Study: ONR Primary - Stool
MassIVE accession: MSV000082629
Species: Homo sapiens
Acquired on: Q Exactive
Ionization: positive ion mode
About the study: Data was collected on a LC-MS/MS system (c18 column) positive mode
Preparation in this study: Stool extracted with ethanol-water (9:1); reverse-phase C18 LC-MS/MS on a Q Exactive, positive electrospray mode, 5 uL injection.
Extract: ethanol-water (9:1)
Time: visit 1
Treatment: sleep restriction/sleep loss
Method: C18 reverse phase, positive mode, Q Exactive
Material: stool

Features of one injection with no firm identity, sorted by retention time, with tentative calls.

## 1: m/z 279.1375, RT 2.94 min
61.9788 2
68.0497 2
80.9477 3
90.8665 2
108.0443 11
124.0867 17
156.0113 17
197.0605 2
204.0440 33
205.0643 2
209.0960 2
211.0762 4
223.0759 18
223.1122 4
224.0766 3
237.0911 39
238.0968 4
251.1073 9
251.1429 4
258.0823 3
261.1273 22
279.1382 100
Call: Ion C19H19O2+, likely [M+H]+ of C19H18O2; structure open. (p = 0.73).
Fragment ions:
197.0605: C13H9O2+ (C6H10 lost)
205.0643: C15H9O+ (C4H10O lost)
209.0960: C15H13O+ (C4H6O lost)
211.0762: C14H11O2+ (C5H8 lost)
223.0759: C15H11O2+ (C4H8 lost)
223.1122: C16H15O+ (C3H4O lost)
237.0911: C16H13O2+ (C3H6 lost)
251.1073: C17H15O2+ (C2H4 lost)
251.1429: C18H19O+ (CO lost)
261.1273: C19H17O+ (H2O lost)
279.1382: precursor
Possible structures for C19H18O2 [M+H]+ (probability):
Oc1ccc2cc1-c1cc(ccc1O)CCC=CC=CC2 (26%)
not listed (74%)

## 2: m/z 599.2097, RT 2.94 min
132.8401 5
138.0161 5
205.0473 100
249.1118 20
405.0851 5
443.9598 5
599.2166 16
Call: Ion C29H36NaO12+, likely [M+Na]+ of C29H36O12; structure open. This scan alone may not settle the call. (p = 0.92).
Fragment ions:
205.0473: C9H10NaO4+
249.1118: C14H17O4+
599.2166: precursor

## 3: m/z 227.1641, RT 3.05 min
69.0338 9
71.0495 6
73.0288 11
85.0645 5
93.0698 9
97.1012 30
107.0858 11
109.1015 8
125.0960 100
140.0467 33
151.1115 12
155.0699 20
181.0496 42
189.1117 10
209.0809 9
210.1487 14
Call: The ion is C13H23O3+. This scan alone may not settle the call. (p = 0.98).
Fragment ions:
69.0338: C4H5O+
71.0495: C4H7O+
73.0288: C3H5O2+
85.0645: C5H9O+
93.0698: C7H9+
97.1012: C7H13+
107.0858: C8H11+
109.1015: C8H13+
125.0960: C8H13O+
151.1115: C10H15O+ (C3H8O2 lost)
155.0699: C8H11O3+ (C5H12 lost)

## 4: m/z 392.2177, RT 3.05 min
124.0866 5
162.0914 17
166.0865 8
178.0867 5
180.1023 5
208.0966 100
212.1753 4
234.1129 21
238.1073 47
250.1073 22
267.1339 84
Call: Ranked ion formulas (unconfirmed): C20H30N3O5+ (score 0.81, explains 93%). Top candidate: [M+H]+ of C20H29N3O5. Under C20H30N3O5+: assigned ions: 267.1339 C13H19N2O4+, 250.1073 C13H16NO4+, 238.1073 C12H16NO4+, 234.1129 C13H16NO3+, 212.1753 C11H22N3O+, 208.0966 C11H14NO3+, 180.1023 C10H14NO2+, 178.0867 C10H12NO2+, 166.0865 C9H12NO2+, 162.0914 C10H12NO+, 124.0866 C6H10N3+.

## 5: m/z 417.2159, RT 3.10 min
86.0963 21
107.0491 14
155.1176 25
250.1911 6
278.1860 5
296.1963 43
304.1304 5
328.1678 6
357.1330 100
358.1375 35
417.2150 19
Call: Low-mass fragments fit 155.1176 C8H15N2O+, 107.0491 C7H7O+, 86.0963 C5H12N+.

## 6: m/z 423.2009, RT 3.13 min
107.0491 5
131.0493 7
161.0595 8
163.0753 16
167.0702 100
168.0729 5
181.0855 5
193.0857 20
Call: [M+H]+ of C22H30O8; best candidate, uncertain: 5,5'-Dimethoxysecoisolariciresinol, COc1cc(CC(CO)C(CO)Cc2cc(OC)c(O)c(OC)c2)cc(OC)c1O. Class: Dibenzylbutane lignans. (p = 0.56).
Fragment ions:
107.0491: C7H7O+
131.0493: C9H7O+
161.0595: C10H9O2+
163.0753: C10H11O2+
167.0702: C9H11O3+
181.0855: C10H13O3+
193.0857: C11H13O3+
Possible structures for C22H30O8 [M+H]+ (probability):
5,5'-Dimethoxysecoisolariciresinol, COc1cc(CC(CO)C(CO)Cc2cc(OC)c(O)c(OC)c2)cc(OC)c1O (56%)
COc1cc(CC(O)C(O)CC(O)CCc2cc(OC)c(O)c(OC)c2)ccc1O (4%)
not listed (40%)

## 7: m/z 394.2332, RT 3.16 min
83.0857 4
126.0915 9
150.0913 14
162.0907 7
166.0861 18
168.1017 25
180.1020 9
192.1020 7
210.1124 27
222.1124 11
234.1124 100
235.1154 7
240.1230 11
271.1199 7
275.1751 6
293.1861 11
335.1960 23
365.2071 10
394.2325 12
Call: Ranked ion formulas (unconfirmed): C20H32N3O5+ (score 0.60, explains 89%). Top candidate: [M+H]+ of C20H31N3O5. Under C20H32N3O5+: peaks explained: 365.2071 C19H29N2O5+, 335.1960 C18H27N2O4+, 293.1861 C16H25N2O3+, 275.1751 C16H23N2O2+, 240.1230 C12H18NO4+, 234.1124 C13H16NO3+, 222.1124 C12H16NO3+, 210.1124 C11H16NO3+, 192.1020 C11H14NO2+, 180.1020 C10H14NO2+, 168.1017 C9H14NO2+, 166.0861 C9H12NO2+, 162.0907 C10H12NO+, 150.0913 C9H12NO+, 126.0915 C7H12NO+, 83.0857 C6H11+.

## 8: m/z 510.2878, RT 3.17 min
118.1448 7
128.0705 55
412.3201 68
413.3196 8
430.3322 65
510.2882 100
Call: Tentative composition C27H44NO6S+. (p = 0.63).
Fragment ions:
128.0705: C6H10NO2+
412.3201: C27H42NO2+ (H2O4S lost)
430.3322: C27H44NO3+ (SO3 lost)
510.2882: precursor

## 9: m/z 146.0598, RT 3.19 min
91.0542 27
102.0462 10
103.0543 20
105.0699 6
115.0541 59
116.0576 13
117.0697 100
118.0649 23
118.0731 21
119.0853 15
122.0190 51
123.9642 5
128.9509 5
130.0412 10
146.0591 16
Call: The ion is C9H8NO+.

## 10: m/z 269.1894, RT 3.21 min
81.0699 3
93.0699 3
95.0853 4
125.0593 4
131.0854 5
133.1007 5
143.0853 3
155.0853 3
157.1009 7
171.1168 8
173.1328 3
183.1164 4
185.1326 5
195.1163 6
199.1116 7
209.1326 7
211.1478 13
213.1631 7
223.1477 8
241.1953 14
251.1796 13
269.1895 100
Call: Neutral losses: H2O to 251.1796, CO to 241.1953, C2H6O to 223.1477. Low-mass fragments fit 173.1328 C13H17+, 171.1168 C13H15+, 157.1009 C12H13+, 155.0853 C12H11+, 143.0853 C11H11+, 133.1007 C10H13+, 131.0854 C10H11+, 95.0853 C7H11+, 93.0699 C7H9+, 81.0699 C6H9+.

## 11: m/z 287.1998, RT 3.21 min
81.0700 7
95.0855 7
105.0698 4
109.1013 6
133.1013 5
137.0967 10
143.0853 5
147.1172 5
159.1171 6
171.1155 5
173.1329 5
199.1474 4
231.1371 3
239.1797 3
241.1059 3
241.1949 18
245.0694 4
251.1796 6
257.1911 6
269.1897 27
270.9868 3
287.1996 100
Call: Ion C19H27O2+, likely [M+H]+ of C19H26O2; structure open. (p = 0.70).
Fragment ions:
81.0700: C6H9+
95.0855: C7H11+
105.0698: C8H9+
109.1013: C8H13+
133.1013: C10H13+
137.0967: C9H13O+
143.0853: C11H11+
147.1172: C11H15+
159.1171: C12H15+
173.1329: C13H17+
199.1474: C15H19+ (C4H8O2 lost)
231.1371: C15H19O2+ (C4H8 lost)
239.1797: C18H23+ (CH4O2 lost)
241.1949: C18H25+ (CH2O2 lost)
251.1796: C19H23+ (2 H2O lost)
269.1897: C19H25O+ (H2O lost)
287.1996: precursor

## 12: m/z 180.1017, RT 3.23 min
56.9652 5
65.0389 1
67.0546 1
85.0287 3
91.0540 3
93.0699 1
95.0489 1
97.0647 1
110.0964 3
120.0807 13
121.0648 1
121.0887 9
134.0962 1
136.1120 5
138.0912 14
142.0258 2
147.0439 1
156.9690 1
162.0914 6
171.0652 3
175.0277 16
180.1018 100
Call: The ion is C10H14NO2+. (p = 0.96).
Fragment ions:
65.0389: C5H5+
67.0546: C5H7+
85.0287: C4H5O2+ (C6H9N lost)
91.0540: C7H7+ (C3H7NO2 lost)
93.0699: C7H9+ (C3H5NO2 lost)
95.0489: C6H7O+ (C4H7NO lost)
97.0647: C6H9O+ (C4H5NO lost)
110.0964: C7H12N+ (C3H2O2 lost)
120.0807: C8H10N+ (C2H4O2 lost)
121.0648: C8H9O+ (C2H5NO lost)
121.0887: C8H11N+•
134.0962: C9H12N+ (CH2O2 lost)
136.1120: C9H14N+ (CO2 lost)
138.0912: C8H12NO+ (C2H2O lost)
162.0914: C10H12NO+ (H2O lost)
180.1018: precursor

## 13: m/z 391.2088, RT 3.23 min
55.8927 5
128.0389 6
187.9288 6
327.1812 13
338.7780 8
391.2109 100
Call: Tentative composition C20H32NaO6+.

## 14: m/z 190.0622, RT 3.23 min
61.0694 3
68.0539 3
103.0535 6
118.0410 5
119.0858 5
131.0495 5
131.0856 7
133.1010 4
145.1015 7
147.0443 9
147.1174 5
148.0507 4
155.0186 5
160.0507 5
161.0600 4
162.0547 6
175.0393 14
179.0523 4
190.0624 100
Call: Neutral losses: CH2O to 160.0507, C2H2O to 148.0507. Low-mass fragments fit 119.0858 C9H11+.

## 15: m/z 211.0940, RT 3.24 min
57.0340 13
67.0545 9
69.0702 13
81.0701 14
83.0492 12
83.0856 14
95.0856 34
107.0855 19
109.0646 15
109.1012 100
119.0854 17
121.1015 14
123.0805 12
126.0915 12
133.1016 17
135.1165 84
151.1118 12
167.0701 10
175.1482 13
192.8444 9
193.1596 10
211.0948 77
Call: Ion C9H16NaO4+, likely [M+Na]+ of C9H16O4; structure open. (p = 0.80).
Fragment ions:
57.0340: C3H5O+
67.0545: C5H7+
69.0702: C5H9+
81.0701: C6H9+
83.0492: C5H7O+
83.0856: C6H11+
95.0856: C7H11+
107.0855: C8H11+
109.0646: C7H9O+
109.1012: C8H13+
119.0854: C9H11+ (H5NaO4 lost)
123.0805: C8H11O+ (CH5NaO3 lost)
211.0948: precursor
Possible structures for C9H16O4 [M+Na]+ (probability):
Azelaic acid, O=C(O)CCCCCCCC(=O)O (11%)
4,6-dihydroxy-3,5,7-trimethyloxepan-2-one, CC1OC(=O)C(C)C(O)C(C)C1O (4%)
not listed (85%)
